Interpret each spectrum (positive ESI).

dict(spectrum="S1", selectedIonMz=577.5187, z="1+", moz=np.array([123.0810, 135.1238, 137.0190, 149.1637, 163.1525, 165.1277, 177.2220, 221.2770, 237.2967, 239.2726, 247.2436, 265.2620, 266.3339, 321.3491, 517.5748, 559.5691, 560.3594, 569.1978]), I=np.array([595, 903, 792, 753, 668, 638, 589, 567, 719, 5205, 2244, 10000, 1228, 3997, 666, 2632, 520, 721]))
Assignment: Assigned ions: 239.2726 C17H35+, 165.1277 C11H17O+, 123.0810 C8H11O+. Best ion formula, uncertain: C37H69O4+. Retention 2785 s.

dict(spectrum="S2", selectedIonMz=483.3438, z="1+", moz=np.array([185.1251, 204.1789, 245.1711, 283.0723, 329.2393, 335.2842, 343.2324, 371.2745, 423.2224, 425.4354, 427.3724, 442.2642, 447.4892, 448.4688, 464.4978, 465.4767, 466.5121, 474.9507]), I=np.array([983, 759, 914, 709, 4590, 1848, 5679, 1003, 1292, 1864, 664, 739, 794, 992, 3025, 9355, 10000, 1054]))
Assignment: The ion is C29H48NaO4+. This scan alone may not settle the call. Much of the strong signal is not assigned to this ion. Retention 2797 s.

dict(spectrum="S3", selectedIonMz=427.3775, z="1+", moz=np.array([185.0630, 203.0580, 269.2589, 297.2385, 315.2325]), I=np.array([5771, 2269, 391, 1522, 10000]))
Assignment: The ion is C26H51O4+. This scan alone may not settle the call. Much of the strong signal is not assigned to this ion. Retention 2803 s.

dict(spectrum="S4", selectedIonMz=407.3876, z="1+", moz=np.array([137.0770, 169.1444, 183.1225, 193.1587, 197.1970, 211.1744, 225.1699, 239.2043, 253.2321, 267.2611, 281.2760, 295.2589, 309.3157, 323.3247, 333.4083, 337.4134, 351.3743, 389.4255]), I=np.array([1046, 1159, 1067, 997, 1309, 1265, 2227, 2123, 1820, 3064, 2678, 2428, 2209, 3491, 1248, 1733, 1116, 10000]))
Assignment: The ion is C27H51O2+. This scan alone may not settle the call. Much of the strong signal is not assigned to this ion. Retention 2805 s.

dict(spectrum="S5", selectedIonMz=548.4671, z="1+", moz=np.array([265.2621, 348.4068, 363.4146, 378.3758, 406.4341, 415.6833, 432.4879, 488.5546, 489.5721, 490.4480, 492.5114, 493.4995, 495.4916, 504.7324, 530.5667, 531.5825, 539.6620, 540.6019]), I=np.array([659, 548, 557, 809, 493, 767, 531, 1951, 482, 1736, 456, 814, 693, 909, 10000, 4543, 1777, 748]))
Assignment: The ion is C34H62NO4+. This scan alone may not settle the call. Much of the strong signal is not assigned to this ion. Retention 2830 s.

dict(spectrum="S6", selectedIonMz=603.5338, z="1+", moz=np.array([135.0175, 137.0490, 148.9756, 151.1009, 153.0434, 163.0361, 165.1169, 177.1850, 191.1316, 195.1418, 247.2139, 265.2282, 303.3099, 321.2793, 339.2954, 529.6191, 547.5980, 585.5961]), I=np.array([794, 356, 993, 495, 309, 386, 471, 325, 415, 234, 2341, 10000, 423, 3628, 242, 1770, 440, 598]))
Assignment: Best ion formula, uncertain: C39H71O4+. Much of the strong signal is not assigned to this ion. Retention 2854 s.

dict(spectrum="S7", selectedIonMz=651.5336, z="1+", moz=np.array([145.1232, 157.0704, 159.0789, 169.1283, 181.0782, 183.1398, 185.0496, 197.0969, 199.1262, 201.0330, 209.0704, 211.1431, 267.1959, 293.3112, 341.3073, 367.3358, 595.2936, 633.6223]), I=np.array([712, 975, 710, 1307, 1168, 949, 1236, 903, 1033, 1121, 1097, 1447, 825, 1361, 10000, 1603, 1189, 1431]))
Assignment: The ion is C43H71O4+. This scan alone may not settle the call. Retention 2855 s.

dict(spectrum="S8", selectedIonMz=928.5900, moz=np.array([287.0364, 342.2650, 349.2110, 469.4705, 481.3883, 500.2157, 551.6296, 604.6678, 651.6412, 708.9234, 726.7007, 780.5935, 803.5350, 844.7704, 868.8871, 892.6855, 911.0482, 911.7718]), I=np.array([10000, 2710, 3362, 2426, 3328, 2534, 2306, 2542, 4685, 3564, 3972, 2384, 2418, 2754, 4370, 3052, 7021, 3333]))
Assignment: Peaks explained: 651.6412 C46H83O+, 481.3883 C29H53O5+. Best ion formula, uncertain: C49H87NO13P+. Retention 2856 s.

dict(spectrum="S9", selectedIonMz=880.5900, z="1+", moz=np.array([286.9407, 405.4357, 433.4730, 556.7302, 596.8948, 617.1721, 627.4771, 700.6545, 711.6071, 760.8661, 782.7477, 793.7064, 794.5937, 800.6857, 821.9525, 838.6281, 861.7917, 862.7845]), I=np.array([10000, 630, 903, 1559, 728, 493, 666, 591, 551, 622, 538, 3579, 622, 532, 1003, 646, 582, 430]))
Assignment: Best ion formula, uncertain: C45H87NO13P+. Retention 2863 s.

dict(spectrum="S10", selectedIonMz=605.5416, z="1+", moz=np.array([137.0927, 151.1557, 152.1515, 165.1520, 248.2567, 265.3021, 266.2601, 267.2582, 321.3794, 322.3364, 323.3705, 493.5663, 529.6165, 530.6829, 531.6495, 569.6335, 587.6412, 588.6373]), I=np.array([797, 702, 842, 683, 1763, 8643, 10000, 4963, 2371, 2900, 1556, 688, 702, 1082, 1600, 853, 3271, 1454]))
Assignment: Best ion formula, uncertain: C39H71O4+. The selected precursor is its M+2 isotope peak. Retention 2875 s.

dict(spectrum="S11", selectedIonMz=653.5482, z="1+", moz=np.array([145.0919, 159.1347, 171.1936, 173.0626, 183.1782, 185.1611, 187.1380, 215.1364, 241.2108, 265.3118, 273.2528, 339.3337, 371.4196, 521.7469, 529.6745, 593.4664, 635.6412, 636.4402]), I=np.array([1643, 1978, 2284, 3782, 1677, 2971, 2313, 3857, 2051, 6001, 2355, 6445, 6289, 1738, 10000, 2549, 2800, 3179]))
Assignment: The ion is C43H73O4+. This scan alone may not settle the call. Much of the strong signal is not assigned to this ion. Retention 2881 s.

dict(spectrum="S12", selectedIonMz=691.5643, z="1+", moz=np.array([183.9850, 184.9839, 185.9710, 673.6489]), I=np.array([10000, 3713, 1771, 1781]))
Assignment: Likely inorganic or metal-containing ion. Retention 2917 s.

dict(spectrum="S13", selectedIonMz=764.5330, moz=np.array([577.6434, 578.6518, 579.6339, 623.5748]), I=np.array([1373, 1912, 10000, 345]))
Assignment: Best ion formula, uncertain: C40H77NO10P+. The selected precursor is its M+2 isotope peak. Retention 2936 s.

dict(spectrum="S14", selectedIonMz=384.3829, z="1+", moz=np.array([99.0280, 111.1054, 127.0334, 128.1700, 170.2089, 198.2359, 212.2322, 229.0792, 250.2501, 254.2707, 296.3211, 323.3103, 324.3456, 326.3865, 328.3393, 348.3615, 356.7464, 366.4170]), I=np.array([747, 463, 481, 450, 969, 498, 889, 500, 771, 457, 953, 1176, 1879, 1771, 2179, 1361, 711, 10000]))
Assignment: Mass differences fit 2 H2O to 348.3615. Best ion formula, uncertain: C24H50NO2+. Much of the strong signal is not assigned to this ion. Retention 2948 s.

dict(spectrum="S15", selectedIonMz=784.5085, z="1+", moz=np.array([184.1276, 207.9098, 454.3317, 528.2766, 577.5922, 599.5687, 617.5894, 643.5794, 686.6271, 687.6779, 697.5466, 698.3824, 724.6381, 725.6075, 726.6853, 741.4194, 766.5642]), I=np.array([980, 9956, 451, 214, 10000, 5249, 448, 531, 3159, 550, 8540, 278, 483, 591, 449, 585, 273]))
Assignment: The ion is C40H76NNaO10P+. This ion alone may not settle the call. Much of the strong signal is not assigned to this ion. Retention 2949 s.

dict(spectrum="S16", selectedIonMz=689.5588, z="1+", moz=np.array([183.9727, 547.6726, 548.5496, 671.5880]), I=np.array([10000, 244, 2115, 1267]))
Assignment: Best ion formula, uncertain: C38H78N2O6P+. Much of the strong signal is not assigned to this ion. Retention 2956 s.

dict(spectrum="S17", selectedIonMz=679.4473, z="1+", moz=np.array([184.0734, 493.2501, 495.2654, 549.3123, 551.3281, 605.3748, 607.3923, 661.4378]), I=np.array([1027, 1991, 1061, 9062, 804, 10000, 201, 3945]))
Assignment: Mass differences fit H2O to 661.4378. Formula candidates: C42H64O5P+, score 0.45; C32H63N4O11+, score 0.08. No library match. Retention 2960 s.

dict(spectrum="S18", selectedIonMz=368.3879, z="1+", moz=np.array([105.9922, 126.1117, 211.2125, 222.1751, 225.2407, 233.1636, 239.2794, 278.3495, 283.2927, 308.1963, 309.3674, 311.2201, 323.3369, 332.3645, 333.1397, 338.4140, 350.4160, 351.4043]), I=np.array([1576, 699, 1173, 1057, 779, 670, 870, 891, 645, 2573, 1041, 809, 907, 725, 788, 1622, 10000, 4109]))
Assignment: Best ion formula, uncertain: C24H50NO+. This scan alone may not settle the call. Much of the strong signal is not assigned to this ion. Retention 2967 s.

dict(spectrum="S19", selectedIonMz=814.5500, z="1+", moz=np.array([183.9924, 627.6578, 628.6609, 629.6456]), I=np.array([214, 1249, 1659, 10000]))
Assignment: Best ion formula, uncertain: C44H79NO10P+. The selected precursor is its M+2 isotope peak. Retention 3011 s.

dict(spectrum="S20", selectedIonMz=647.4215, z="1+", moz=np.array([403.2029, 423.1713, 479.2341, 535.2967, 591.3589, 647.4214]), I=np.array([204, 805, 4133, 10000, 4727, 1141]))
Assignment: Mass differences fit C4H8 to 591.3589. Formula candidates: C41H60O4P+, score 0.47; C31H59N4O10+, score 0.16. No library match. Retention 3011 s.

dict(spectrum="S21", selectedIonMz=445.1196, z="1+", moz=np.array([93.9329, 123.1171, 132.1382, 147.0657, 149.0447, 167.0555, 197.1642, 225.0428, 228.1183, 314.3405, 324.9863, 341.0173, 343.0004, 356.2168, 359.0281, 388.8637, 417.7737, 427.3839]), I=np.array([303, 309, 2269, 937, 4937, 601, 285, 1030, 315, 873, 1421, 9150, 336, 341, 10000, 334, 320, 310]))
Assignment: Likely siloxane background ion. Retention 3036 s.

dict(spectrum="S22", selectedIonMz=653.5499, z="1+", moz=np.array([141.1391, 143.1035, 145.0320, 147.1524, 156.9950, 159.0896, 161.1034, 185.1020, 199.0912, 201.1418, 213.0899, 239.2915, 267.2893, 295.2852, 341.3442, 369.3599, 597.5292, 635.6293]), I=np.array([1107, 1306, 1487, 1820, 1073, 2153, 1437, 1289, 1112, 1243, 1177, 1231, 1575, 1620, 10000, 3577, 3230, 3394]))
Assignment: Best ion formula, uncertain: C43H73O4+. This scan alone may not settle the call. Much of the strong signal is not assigned to this ion. Retention 3039 s.

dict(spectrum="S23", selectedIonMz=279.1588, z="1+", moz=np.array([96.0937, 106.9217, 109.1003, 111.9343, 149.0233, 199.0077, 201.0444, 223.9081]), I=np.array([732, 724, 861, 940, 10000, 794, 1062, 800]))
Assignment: Main product ions: 149.0233 C8H5O3+, 109.1003 C8H13+. [M+H]+ of C16H22O4; a weak lead is Dibutyl phthalate, CCCCOC(=O)c1ccccc1C(=O)OCCCC or something close to it. Likely class: Benzene and substituted derivatives. Retention 3039 s.
Chance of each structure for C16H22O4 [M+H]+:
Dibutyl phthalate, CCCCOC(=O)c1ccccc1C(=O)OCCCC, p=0.52
Diisobutyl phthalate, CC(C)COC(=O)c1ccccc1C(=O)OCC(C)C, p=0.05
Octyl hydrogen phthalate, CCCCCCCCOC(=O)c1ccccc1C(=O)O, p=0.04
none of these, p=0.39

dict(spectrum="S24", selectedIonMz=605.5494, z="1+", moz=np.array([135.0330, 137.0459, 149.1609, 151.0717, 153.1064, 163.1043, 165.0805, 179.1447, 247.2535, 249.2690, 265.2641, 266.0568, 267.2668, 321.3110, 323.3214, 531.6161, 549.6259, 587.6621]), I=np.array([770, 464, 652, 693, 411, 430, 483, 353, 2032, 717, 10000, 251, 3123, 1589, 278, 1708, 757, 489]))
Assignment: The ion is C39H73O4+. This scan alone may not settle the call. Much of the strong signal is not assigned to this ion. Retention 3089 s.

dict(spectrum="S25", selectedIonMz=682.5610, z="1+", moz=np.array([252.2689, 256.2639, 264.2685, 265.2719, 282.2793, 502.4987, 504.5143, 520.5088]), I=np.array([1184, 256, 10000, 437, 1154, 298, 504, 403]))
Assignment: Peaks explained: 520.5088 C34H66NO2+, 504.5143 C34H66NO+, 282.2793 C18H36NO+, 264.2685 C18H34N+, 252.2689 C17H34N+. A weak lead: HexCer 34:1;O2, C40H77NO8, [M+H-H2O]+. Retention 3098 s.

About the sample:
Organism: Homo sapiens
Acquired on: LTQ Orbitrap Velos
Sample metadata: treatment: mock infection (no virus); time: 12 h; material: primary lung fibroblasts; method: lipidomics LC-MS/MS, positive mode, HSS T3, LTQ Orbitrap Velos
Dataset: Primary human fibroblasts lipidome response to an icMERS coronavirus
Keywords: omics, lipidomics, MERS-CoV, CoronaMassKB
